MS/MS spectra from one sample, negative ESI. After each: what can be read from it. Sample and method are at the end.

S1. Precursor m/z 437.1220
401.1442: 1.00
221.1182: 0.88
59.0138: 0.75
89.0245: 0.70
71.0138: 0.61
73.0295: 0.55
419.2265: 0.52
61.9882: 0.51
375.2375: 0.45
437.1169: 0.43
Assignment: Ion formula probably C18H26ClO10-. Confidence 0.84. CE 27.5.
Peak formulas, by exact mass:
  m/z 401.1442 C18H25O10-
  m/z 221.1182 C13H17O3-
  m/z 89.0245 C3H5O3-
  m/z 73.0295 C3H5O2-
  m/z 71.0138 C3H3O2-
  m/z 59.0138 C2H3O2-

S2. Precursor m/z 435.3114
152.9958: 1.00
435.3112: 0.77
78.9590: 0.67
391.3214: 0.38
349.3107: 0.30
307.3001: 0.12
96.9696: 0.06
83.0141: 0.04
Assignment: Ion formula probably C26H43O5-. CE 27.5.

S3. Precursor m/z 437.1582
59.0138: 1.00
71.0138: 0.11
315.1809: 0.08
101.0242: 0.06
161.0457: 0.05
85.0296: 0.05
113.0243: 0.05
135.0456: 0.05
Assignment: Formula candidates: C18H30O10P- (92% of fragment height); C19H30ClO9- (92% of fragment height). Top candidate: [M-H]- of C18H31O10P. Assuming C18H30O10P-: assigned ions: 315.1809 C16H27O6-, 161.0457 C6H9O5-, 135.0456 C8H7O2-, 113.0243 C5H5O3-, 101.0242 C4H5O3-, 85.0296 C4H5O2-, 71.0138 C3H3O2-, 59.0138 C2H3O2-. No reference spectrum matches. CE 27.5.

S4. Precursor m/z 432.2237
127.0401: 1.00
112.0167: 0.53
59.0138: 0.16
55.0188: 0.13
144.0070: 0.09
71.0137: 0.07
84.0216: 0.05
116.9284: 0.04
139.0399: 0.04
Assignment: Low-mass fragments fit 127.0401 C6H7O3-, 71.0137 C3H3O2-, 59.0138 C2H3O2-, 55.0188 C3H3O-. No confident formula. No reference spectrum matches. CE 27.5.

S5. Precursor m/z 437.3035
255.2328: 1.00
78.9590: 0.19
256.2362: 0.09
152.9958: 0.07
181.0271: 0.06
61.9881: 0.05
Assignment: Formula candidates: C22H46O6P- (77% of fragment height). Top candidate: [M-H]- of C22H47O6P. Assuming C22H46O6P-: peaks explained: 255.2328 C16H31O2-, 181.0271 C5H10O5P-, 152.9958 C3H6O5P-, 78.9590 O3P-. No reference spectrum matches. CE 27.5.

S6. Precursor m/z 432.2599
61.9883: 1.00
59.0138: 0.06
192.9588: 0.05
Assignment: Low-mass fragments fit 59.0138 C2H3O2-. Formula candidates: C21H38NO8- (49% of fragment height). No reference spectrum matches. CE 27.5.

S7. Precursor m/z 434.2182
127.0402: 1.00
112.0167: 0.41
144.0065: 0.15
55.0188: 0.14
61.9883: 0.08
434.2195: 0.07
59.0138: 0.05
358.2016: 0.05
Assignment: Ion formula probably C23H32NO7-. Confidence 0.81. CE 27.5.
Peak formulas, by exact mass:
  m/z 434.2195 precursor
  m/z 358.2016 C21H28NO4-
  m/z 144.0065 C5H4O5-•
  m/z 127.0402 C6H7O3-
  m/z 112.0167 C5H4O3-•
  m/z 59.0138 C2H3O2-
  m/z 55.0188 C3H3O-

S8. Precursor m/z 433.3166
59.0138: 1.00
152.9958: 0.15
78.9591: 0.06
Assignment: Low-mass fragments fit 59.0138 C2H3O2-. Formula candidates: C23H45O7- (38% of fragment height). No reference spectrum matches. CE 27.5.

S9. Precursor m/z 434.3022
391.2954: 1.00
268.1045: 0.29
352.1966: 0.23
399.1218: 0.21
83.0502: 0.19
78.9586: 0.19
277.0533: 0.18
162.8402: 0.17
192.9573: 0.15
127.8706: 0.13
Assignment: Precursor loses HNCO to 391.2954. Low-mass fragments fit 83.0502 C5H7O-. No confident formula. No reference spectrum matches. CE 27.5.

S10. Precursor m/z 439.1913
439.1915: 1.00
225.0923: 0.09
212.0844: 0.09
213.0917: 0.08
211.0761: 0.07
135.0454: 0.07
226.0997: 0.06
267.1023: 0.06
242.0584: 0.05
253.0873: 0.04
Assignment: C29H27O4-; most likely C29H28O4 as [M-H]-. No structure assigned. Confidence 0.84. CE 27.5.
Peak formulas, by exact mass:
  m/z 439.1915 precursor
  m/z 267.1023 C17H15O3-
  m/z 253.0873 C16H13O3-
  m/z 242.0584 C14H10O4-•
  m/z 226.0997 C15H14O2-•
  m/z 225.0923 C15H13O2-
  m/z 213.0917 C14H13O2-
  m/z 212.0844 C14H12O2-•
  m/z 211.0761 C14H11O2-
  m/z 135.0454 C8H7O2-
Ranked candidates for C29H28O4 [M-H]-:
  0.38 4-[2,4,4-tris(4-hydroxyphenyl)pentan-2-yl]phenol, CC(CC(C)(c1ccc(O)cc1)c1ccc(O)cc1)(c1ccc(O)cc1)c1ccc(O)cc1
  0.11 Cc1cc(C(c2ccc(O)c(C)c2)C(C)(c2ccc(O)cc2)c2ccc(O)cc2)ccc1O
  0.04 Cc1cc(Cc2ccc(O)cc2)c(O)c(Cc2cc(C)cc(Cc3ccc(O)cc3)c2O)c1
  0.47 something else

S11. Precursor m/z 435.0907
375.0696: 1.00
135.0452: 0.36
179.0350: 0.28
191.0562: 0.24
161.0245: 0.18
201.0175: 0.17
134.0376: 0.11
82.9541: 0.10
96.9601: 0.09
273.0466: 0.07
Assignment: Precursor loses C2H4O2 to 375.0696. Formula candidates: C13H24O14P- (82% of fragment height); C14H24ClO13- (86% of fragment height). Assuming C13H24O14P-: fragment formulas: 375.0696 C11H20O12P-, 273.0466 C7H13O11-, 201.0175 C4H10O7P-, 191.0562 C7H11O6-, 179.0350 C9H7O4-, 161.0245 C9H5O3-, 135.0452 C8H7O2-. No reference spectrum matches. CE 27.5.

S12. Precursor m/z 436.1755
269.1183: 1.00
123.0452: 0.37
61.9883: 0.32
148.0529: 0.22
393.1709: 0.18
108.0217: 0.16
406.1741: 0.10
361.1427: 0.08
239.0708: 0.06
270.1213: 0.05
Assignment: Precursor loses HNCO to 393.1709. Low-mass fragments fit 123.0452 C7H7O2-. Formula candidates: C17H30N3O8S- (72% of fragment height). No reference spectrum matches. CE 27.5.

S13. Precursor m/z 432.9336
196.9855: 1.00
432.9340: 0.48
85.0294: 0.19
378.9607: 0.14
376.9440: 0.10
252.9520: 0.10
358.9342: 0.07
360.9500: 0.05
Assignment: Likely inorganic or metal-containing ion. Confidence 0.65. CE 27.5.

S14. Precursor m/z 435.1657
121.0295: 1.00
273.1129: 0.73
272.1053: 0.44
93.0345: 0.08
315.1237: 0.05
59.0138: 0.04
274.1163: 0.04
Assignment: Tentatively COc1cc(CCc2cc(O)cc(OC3OC(CO)C(O)C(O)C3O)c2)cc(OC)c1 or a related isomer (C22H28O9, [M-H]-). Confidence 0.51. CE 27.5.
Peak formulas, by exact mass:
  m/z 315.1237 C18H19O5-
  m/z 273.1129 C16H17O4-
  m/z 272.1053 C16H16O4-•
  m/z 121.0295 C7H5O2-
  m/z 93.0345 C6H5O-
  m/z 59.0138 C2H3O2-

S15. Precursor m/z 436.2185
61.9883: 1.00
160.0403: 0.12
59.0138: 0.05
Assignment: Formula candidates: C19H34NO10- (78% of fragment height). Assuming C19H34NO10-: fragment formulas: 160.0403 C9H6NO2-, 59.0138 C2H3O2-. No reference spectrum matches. CE 27.5.

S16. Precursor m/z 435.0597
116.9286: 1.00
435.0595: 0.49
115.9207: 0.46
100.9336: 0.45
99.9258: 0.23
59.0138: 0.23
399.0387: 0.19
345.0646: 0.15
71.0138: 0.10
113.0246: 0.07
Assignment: Precursor loses 2 H2O to 399.0387. Low-mass fragments fit 113.0246 C5H5O3-, 71.0138 C3H3O2-, 59.0138 C2H3O2-. No confident formula. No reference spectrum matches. CE 27.5.

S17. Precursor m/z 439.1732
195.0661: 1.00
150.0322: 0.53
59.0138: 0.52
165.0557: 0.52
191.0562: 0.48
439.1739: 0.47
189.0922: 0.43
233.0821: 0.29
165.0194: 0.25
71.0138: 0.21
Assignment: Formula candidates: C18H32O10P- (93% of fragment height); C20H27N2O9- (93% of fragment height). Assuming C18H32O10P-: assigned ions: 233.0821 C13H13O4-, 195.0661 C10H11O4-, 191.0562 C7H11O6-, 189.0922 C12H13O2-, 165.0557 C9H9O3-, 165.0194 C8H5O4-, 71.0138 C3H3O2-, 59.0138 C2H3O2-. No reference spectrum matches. CE 27.5.

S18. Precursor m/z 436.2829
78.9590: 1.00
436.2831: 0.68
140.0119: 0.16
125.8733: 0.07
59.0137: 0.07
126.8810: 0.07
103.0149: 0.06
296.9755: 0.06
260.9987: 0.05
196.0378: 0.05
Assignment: Low-mass fragments fit 59.0137 C2H3O2-. Formula candidates: C21H43NO6P- (48% of fragment height). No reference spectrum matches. CE 27.5.

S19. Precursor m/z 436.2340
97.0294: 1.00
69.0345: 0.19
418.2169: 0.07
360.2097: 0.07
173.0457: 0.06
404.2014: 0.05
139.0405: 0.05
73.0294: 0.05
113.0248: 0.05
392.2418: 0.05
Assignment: Formula candidates: C23H34NO7- (70% of fragment height). Top candidate: [M-H]- of C23H35NO7. Assuming C23H34NO7-: peaks explained: 173.0457 C7H9O5-, 139.0405 C7H7O3-, 113.0248 C5H5O3-, 97.0294 C5H5O2-, 73.0294 C3H5O2-, 69.0345 C4H5O-. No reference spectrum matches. CE 27.5.

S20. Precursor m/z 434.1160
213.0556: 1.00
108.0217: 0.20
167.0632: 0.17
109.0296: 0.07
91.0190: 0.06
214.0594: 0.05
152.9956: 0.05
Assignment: Tentatively CC(C)C(C(=O)OC(C#N)c1cccc(Oc2ccc(O)cc2)c1)c1ccc(Cl)cc1 or a related isomer (C25H22ClNO4, [M-H]-). Confidence 0.51. CE 27.5.
Peak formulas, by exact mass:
  m/z 213.0556 C13H9O3-
  m/z 167.0632 C10H12Cl-
  m/z 152.9956 C4H6ClO4-
  m/z 109.0296 C6H5O2-
  m/z 108.0217 C3H7ClNO-
Ranked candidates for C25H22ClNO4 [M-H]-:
  0.40 CC(C)C(C(=O)OC(C#N)c1cccc(Oc2ccc(O)cc2)c1)c1ccc(Cl)cc1
  0.09 CC(C)C(C(=O)OC(C#N)c1cccc(Oc2ccccc2O)c1)c1ccc(Cl)cc1
  0.51 something else

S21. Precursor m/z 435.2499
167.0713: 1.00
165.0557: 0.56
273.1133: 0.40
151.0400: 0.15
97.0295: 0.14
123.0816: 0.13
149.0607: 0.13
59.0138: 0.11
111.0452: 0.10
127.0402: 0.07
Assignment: Ion formula probably C23H35N2O6-. Confidence 0.63. CE 27.5.
Peak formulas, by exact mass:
  m/z 273.1133 C16H17O4-
  m/z 167.0713 C9H11O3-
  m/z 165.0557 C9H9O3-
  m/z 151.0400 C8H7O3-
  m/z 149.0607 C9H9O2-
  m/z 127.0402 C6H7O3-
  m/z 123.0816 C8H11O-
  m/z 111.0452 C6H7O2-
  m/z 97.0295 C5H5O2-
  m/z 59.0138 C2H3O2-

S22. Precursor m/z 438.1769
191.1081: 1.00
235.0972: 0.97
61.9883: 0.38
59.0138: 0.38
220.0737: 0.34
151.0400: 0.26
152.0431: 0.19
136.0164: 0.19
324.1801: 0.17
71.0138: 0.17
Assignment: Ion formula probably C21H28NO9-. Confidence 0.83. CE 27.5.
Peak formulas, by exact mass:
  m/z 235.0972 C13H15O4-
  m/z 220.0737 C12H12O4-•
  m/z 191.1081 C12H15O2-
  m/z 151.0400 C8H7O3-
  m/z 136.0164 C7H4O3-•
  m/z 71.0138 C3H3O2-
  m/z 59.0138 C2H3O2-

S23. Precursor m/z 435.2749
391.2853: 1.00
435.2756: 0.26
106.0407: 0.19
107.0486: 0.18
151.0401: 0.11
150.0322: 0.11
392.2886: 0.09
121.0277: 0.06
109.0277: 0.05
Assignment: C25H39O6-; most likely C25H40O6 as [M-H]-. No structure assigned. Confidence 0.78. CE 27.5.
Peak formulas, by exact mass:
  m/z 435.2756 precursor
  m/z 391.2853 C24H39O4-
  m/z 151.0401 C8H7O3-
  m/z 150.0322 C8H6O3-•

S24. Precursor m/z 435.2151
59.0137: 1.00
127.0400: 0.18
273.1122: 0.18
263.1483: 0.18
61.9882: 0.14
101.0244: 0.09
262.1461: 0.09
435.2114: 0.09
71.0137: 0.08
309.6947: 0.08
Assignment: Low-mass fragments fit 127.0400 C6H7O3-, 101.0244 C4H5O3-, 71.0137 C3H3O2-, 59.0137 C2H3O2-. No confident formula. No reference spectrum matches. CE 27.5.

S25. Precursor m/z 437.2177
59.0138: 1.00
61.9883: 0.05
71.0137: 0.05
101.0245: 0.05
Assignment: Ion formula probably C23H33O8-. Confidence 0.63. CE 27.5.
Peak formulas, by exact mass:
  m/z 101.0245 C4H5O3-
  m/z 71.0137 C3H3O2-
  m/z 59.0138 C2H3O2-

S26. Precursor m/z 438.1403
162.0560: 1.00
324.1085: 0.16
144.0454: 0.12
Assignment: Ion formula probably C20H24NO10-. Confidence 0.77. CE 27.5.
Peak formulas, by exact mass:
  m/z 324.1085 C15H18NO7-
  m/z 162.0560 C9H8NO2-
  m/z 144.0454 C9H6NO-
Ranked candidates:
  0.09 O=C(Oc1c(CO)[nH]c2ccccc12)C1OC(O)(C2(O)CCCC2)C(O)C1O as [M+HCOO]-
  0.05 CC(=O)OCCCOC1C(C(=O)OC2=C(CO)N=C3C=CC=CC32)OC(O)(CO)C1O as [M-H]- (in silico)
  0.86 something else

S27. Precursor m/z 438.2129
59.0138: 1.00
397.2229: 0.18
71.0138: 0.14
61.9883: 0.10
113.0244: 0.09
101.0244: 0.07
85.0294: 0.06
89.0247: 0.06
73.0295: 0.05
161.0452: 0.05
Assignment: C22H32NO8-; most likely C22H33NO8 as [M-H]-. No structure assigned. Confidence 0.77. CE 27.5.
Peak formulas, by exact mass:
  m/z 161.0452 C6H9O5-
  m/z 113.0244 C5H5O3-
  m/z 101.0244 C4H5O3-
  m/z 89.0247 C3H5O3-
  m/z 85.0294 C4H5O2-
  m/z 73.0295 C3H5O2-
  m/z 71.0138 C3H3O2-
  m/z 59.0138 C2H3O2-

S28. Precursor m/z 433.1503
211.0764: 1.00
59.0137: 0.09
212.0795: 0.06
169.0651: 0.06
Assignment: Ion formula probably C22H25O9-. Confidence 0.81. CE 27.5.
Peak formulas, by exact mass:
  m/z 211.0764 C14H11O2-
  m/z 169.0651 C12H9O-
  m/z 59.0137 C2H3O2-

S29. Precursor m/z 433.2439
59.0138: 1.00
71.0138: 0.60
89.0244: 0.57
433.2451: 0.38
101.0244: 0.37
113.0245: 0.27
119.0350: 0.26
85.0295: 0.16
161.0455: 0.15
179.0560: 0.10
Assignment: C21H37O9-; most likely C21H38O9 as [M-H]-. No structure assigned. Confidence 0.88. CE 27.5.
Peak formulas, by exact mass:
  m/z 433.2451 precursor
  m/z 179.0560 C6H11O6-
  m/z 161.0455 C6H9O5-
  m/z 119.0350 C4H7O4-
  m/z 113.0245 C5H5O3-
  m/z 101.0244 C4H5O3-
  m/z 89.0244 C3H5O3-
  m/z 85.0295 C4H5O2-
  m/z 71.0138 C3H3O2-
  m/z 59.0138 C2H3O2-

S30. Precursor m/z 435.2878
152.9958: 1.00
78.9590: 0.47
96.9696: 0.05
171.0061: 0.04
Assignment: A weak lead: LPA O-19:1, C22H45O6P, [M-H]-. Confidence 0.66. CE 27.5.
Peak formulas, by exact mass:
  m/z 171.0061 C3H8O6P-
  m/z 152.9958 C3H6O5P-
  m/z 96.9696 H2O4P-
  m/z 78.9590 O3P-

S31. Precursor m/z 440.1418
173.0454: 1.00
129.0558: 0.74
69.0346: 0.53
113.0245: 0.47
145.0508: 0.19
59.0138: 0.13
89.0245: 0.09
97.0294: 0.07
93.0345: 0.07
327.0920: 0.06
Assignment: Low-mass fragments fit 145.0508 C6H9O4-, 129.0558 C6H9O3-, 113.0245 C5H5O3-, 97.0294 C5H5O2-, 93.0345 C6H5O-, 89.0245 C3H5O3-, 69.0346 C4H5O-, 59.0138 C2H3O2-. Possible markers: 113.0245 (hexuronic acid or hexose fragment). No confident formula. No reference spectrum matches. CE 27.5.

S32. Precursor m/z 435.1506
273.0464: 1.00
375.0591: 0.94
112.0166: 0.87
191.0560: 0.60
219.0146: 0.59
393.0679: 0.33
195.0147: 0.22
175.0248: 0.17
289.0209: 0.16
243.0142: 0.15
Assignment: Ion formula probably C18H27O12-. Confidence 0.84. CE 27.5.
Peak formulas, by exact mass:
  m/z 289.0209 C10H9O10-
  m/z 273.0464 C7H13O11-
  m/z 243.0142 C9H7O8-
  m/z 219.0146 C7H7O8-
  m/z 195.0147 C5H7O8-
  m/z 191.0560 C7H11O6-
  m/z 175.0248 C6H7O6-
  m/z 112.0166 C5H4O3-•

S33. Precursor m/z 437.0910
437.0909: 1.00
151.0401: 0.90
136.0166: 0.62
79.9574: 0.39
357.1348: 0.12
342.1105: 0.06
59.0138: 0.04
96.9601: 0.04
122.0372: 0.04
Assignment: Tentatively COc1cc(C2OCC3C(c4ccc(OS(=O)(=O)O)c(OC)c4)OCC23)ccc1O or a related isomer (C20H22O9S, [M-H]-). Likely class: Furanoid lignans. Confidence 0.52. CE 27.5.
Peak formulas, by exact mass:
  m/z 437.0909 precursor
  m/z 357.1348 C20H21O6-
  m/z 151.0401 C8H7O3-
  m/z 136.0166 C7H4O3-•
  m/z 96.9601 HO4S-
  m/z 59.0138 C2H3O2-
Ranked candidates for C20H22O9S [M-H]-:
  0.39 COc1cc(C2OCC3C(c4ccc(OS(=O)(=O)O)c(OC)c4)OCC23)ccc1O
  0.61 something else

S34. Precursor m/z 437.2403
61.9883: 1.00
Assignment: Formula candidates: C21H33N4O6- (66% of fragment height). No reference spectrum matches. CE 27.5.

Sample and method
Source given for the study: Stemona japonica
MS platform: Q Exactive
Project: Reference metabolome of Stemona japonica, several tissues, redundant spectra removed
